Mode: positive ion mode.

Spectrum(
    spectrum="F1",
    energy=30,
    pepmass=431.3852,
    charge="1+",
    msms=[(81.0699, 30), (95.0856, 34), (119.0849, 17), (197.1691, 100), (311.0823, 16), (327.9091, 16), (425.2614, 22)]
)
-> Best ion formula, uncertain: C24H51N2O4+. A better scan would help confirm this. Some main peaks are unassigned, so the spectrum may be mixed. Retention 14.1 min.

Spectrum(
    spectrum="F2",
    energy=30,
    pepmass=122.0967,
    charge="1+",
    msms=[(79.0545, 1, "C6H7+ (loss of C2H5N)"), (107.0731, 1, "C7H9N+•"), (122.0967, 100, "C8H12N+ precursor")]
)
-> Likely formula C8H11N ([M+H]+, ion C8H12N+). A better scan would help confirm this. Estimated probability 0.71. Retention 14.1 min.
Chance of each structure for C8H11N [M+H]+: 2,4,6-Trimethylpyridine, Cc1cc(C)nc(C)c1, p=0.24; 2,4-Dimethylaniline, Cc1ccc(N)c(C)c1, p=0.04; something else, p=0.72

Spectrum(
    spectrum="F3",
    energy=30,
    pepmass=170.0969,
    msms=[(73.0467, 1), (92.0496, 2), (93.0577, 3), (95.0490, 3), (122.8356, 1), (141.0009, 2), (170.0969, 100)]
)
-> Composition C12H12N+; not identified further. Retention 14.1 min.

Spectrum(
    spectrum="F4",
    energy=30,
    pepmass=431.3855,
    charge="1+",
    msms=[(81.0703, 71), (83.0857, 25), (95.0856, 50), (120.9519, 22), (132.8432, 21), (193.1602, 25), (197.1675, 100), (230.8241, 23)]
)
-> Fragments with one fitting formula: 95.0856 C7H11+, 83.0857 C6H11+, 81.0703 C6H9+. No formula scored well. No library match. Retention 14.3 min.

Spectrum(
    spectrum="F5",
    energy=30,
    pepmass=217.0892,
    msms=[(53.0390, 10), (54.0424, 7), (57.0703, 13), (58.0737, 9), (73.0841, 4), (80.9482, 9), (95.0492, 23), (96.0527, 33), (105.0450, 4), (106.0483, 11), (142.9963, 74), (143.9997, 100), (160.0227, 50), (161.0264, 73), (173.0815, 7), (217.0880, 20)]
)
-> Reads as magnesium adduct ion (MgC4H16N3O4Na+). Estimated probability 0.55. Retention 14.1 min.

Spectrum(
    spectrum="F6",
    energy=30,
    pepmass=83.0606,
    msms=[(55.0548, 1), (56.0498, 2, "C3H6N+ (loss of HCN)"), (58.9383, 1), (83.0606, 100, "C4H7N2+ precursor")]
)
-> Likely formula C4H6N2 ([M+H]+, ion C4H7N2+). Estimated probability 0.80. Retention 14.1 min.
Chance of each structure for C4H6N2 [M+H]+: Fomepizole, Cc1cn[nH]c1, p=0.34; 2-Methylimidazole, Cc1ncc[nH]1, p=0.09; 1-Methylimidazole, Cn1ccnc1, p=0.08; something else, p=0.49

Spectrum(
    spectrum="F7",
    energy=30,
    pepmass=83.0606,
    msms=[(55.0547, 1), (56.0499, 2, "C3H6N+ (loss of HCN)"), (83.0606, 100, "C4H7N2+ precursor")]
)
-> Likely formula C4H6N2 ([M+H]+, ion C4H7N2+). A better scan would help confirm this. Estimated probability 0.86. Retention 14.2 min.
Chance of each structure for C4H6N2 [M+H]+: Fomepizole, Cc1cn[nH]c1, p=0.31; 4-methylimidazole, Cc1cnc[nH]1, p=0.05; N-methylpyrazole, Cn1cccn1, p=0.03; 5-methyl-1H-pyrazole, Cc1ccn[nH]1, p=0.03; 1-Methylimidazole, Cn1ccnc1, p=0.03; something else, p=0.55

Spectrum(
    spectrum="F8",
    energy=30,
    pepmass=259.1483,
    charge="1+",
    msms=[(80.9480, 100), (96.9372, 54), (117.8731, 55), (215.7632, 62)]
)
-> Likely inorganic or metal-containing ion. A better scan would help confirm this. Estimated probability 0.78. Retention 14.3 min.

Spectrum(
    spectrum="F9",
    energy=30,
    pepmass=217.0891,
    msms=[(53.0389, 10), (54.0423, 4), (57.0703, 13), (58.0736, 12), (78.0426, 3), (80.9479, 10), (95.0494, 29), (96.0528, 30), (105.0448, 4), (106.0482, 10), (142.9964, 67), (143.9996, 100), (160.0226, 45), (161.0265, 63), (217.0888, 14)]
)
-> Losses from the precursor: C4H8 to 161.0265. Fragments with one fitting formula: 95.0494 C6H7O+, 57.0703 C4H9+, 53.0389 C4H5+. No formula scored well. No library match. Retention 14.1 min.

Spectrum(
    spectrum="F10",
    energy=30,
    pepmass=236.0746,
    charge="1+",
    msms=[(63.0557, 5), (68.8975, 5), (101.1080, 5), (141.0009, 23, "C6H5O2S+ (loss of C6H9N)"), (200.1274, 8), (219.0480, 100, "C12H11O2S+ (loss of NH3)")]
)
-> [M+NH4]+ of C12H10O2S; best candidate, uncertain: Diphenylsulfone, O=S(=O)(c1ccccc1)c1ccccc1. A better scan would help confirm this. Estimated probability 0.69. Retention 14.2 min.
Chance of each structure for C12H10O2S [M+NH4]+: Diphenylsulfone, O=S(=O)(c1ccccc1)c1ccccc1, p=0.69; something else, p=0.31

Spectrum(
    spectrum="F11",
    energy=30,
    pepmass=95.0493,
    msms=[(65.9540, 8), (67.0545, 34, "C5H7+ (loss of CO)"), (95.0493, 100, "C6H7O+ precursor")]
)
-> [M+H]+ of C6H6O; best candidate, uncertain: Phenol, Oc1ccccc1. A better scan would help confirm this. Estimated probability 0.64. Retention 14.3 min.
Chance of each structure for C6H6O [M+H]+: Phenol, Oc1ccccc1, p=0.64; bicyclo[2.2.0]hex-5-en-2-one, O=C1CC2C=CC12, p=0.03; something else, p=0.33

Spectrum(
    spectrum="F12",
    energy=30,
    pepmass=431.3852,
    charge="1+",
    msms=[(67.0546, 65, "C5H7+"), (81.0700, 97, "C6H9+"), (83.0857, 75, "C6H11+"), (95.0858, 100, "C7H11+"), (111.1063, 52), (163.1477, 53, "C12H19+"), (173.1337, 57, "C13H17+"), (175.1486, 59, "C13H19+"), (262.2604, 52), (316.0510, 54), (329.3153, 51), (383.2116, 51)]
)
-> Best ion formula, uncertain: C24H51N2O4+. A better scan would help confirm this. Estimated probability 0.69. Retention 14.1 min.

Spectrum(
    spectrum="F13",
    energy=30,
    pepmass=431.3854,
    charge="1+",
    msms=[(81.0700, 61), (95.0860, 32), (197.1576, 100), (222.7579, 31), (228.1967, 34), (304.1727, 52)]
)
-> Best ion formula, uncertain: C24H51N2O4+. A better scan would help confirm this. Some main peaks are unassigned, so the spectrum may be mixed. Retention 14.2 min.

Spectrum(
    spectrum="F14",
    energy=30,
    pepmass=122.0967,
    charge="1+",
    msms=[(79.0546, 1, "C6H7+ (loss of C2H5N)"), (107.0732, 1, "C7H9N+•"), (122.0968, 100, "C8H12N+ precursor")]
)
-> Likely formula C8H11N ([M+H]+, ion C8H12N+). Class: Pyridines and derivatives. A better scan would help confirm this. Estimated probability 0.82. Retention 14.1 min.
Chance of each structure for C8H11N [M+H]+: 2,4,6-Trimethylpyridine, Cc1cc(C)nc(C)c1, p=0.37; 2,6-Xylidine, Cc1cccc(C)c1N, p=0.06; something else, p=0.57

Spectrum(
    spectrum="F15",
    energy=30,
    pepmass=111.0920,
    msms=[(70.0654, 22, "C4H8N+ (loss of C2H3N)"), (103.9704, 1), (111.0920, 100, "C6H11N2+ precursor")]
)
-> Composition C6H11N2+; not identified further. A better scan would help confirm this. Estimated probability 0.97. Retention 14.3 min.

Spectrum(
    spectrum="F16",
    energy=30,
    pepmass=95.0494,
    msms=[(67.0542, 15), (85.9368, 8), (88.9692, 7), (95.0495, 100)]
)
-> Best ion formula, uncertain: C6H7O+. Retention 14.2 min.

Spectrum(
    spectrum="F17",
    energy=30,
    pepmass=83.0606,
    msms=[(55.0546, 1), (56.0499, 3, "C3H6N+ (loss of HCN)"), (83.0606, 100, "C4H7N2+ precursor")]
)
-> Composition C4H7N2+; not identified further. A better scan would help confirm this. Estimated probability 0.98. Retention 14.3 min.
Chance of each structure for C4H6N2 [M+H]+: Fomepizole, Cc1cn[nH]c1, p=0.09; 1-Methylimidazole, Cn1ccnc1, p=0.03; 2-Methylimidazole, Cc1ncc[nH]1, p=0.03; 4-methylimidazole, Cc1cnc[nH]1, p=0.03; something else, p=0.82

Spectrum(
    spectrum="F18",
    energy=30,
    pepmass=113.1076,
    msms=[(70.0653, 100, "C4H8N+ (loss of C2H5N)"), (72.0383, 5), (96.0809, 96, "C6H10N+ (loss of NH3)"), (113.1074, 45, "C6H13N2+ precursor")]
)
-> Likely formula C6H12N2 ([M+H]+, ion C6H13N2+). Estimated probability 0.83. Retention 14.3 min.

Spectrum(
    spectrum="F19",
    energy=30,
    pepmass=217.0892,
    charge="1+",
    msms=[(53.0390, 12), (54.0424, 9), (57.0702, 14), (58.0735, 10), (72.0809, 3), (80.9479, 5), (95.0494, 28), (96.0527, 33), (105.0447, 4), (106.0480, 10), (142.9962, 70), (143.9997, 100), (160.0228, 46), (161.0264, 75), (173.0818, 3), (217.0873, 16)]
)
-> Reads as magnesium adduct ion (MgC4H16N3O4Na+). Estimated probability 0.55. Retention 14.2 min.

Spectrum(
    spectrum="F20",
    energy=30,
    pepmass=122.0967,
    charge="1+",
    msms=[(79.0545, 1, "C6H7+ (loss of C2H5N)"), (107.0735, 1, "C7H9N+•"), (122.0968, 100, "C8H12N+ precursor")]
)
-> Likely formula C8H11N ([M+H]+, ion C8H12N+). A better scan would help confirm this. Estimated probability 0.79. Retention 14.2 min.
Chance of each structure for C8H11N [M+H]+: 2,4,6-Trimethylpyridine, Cc1cc(C)nc(C)c1, p=0.32; 2,5-Xylidine, Cc1ccc(C)c(N)c1, p=0.24; 2,6-Xylidine, Cc1cccc(C)c1N, p=0.06; something else, p=0.38

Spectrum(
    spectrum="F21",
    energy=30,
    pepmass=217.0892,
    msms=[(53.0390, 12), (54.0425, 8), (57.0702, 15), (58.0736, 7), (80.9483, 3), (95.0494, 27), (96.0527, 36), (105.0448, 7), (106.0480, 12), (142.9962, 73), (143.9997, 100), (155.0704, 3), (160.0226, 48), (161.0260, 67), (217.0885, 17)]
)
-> Reads as magnesium adduct ion (MgC4H16N3O4Na+). Estimated probability 0.55. Retention 14.3 min.

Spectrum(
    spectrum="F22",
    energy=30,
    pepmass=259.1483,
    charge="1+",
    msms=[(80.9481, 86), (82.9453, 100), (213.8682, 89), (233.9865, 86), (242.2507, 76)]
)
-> Likely inorganic or metal-containing ion. A better scan would help confirm this. Estimated probability 0.78. Retention 14.1 min.

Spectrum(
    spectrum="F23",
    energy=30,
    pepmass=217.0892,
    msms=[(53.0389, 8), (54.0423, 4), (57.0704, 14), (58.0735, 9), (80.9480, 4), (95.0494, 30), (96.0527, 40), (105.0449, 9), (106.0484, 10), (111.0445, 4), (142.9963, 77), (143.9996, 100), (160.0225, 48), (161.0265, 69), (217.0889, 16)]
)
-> Reads as magnesium adduct ion (MgC4H16N3O4Na+). Estimated probability 0.55. Retention 14.3 min.

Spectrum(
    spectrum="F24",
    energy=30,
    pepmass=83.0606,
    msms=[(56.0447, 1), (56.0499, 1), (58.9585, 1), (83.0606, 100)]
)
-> Likely formula C4H6N2 ([M+H]+, ion C4H7N2+). Retention 14.2 min.

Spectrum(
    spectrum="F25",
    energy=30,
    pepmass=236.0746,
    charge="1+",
    msms=[(104.9106, 6), (141.0009, 30, "C6H5O2S+ (loss of C6H9N)"), (200.1347, 11), (219.0481, 100, "C12H11O2S+ (loss of NH3)")]
)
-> Best ion formula, uncertain: C12H14NO2S+. Estimated probability 0.84. Retention 14.3 min.

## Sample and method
Species: Homo sapiens
MS platform: Thermo Q Exactive Plus Orbitrap
Method: HILIC, positive mode
Material: jejunum lumen supernatant
Time: time point 2
Sample metadata: factor: Time point 2
Project: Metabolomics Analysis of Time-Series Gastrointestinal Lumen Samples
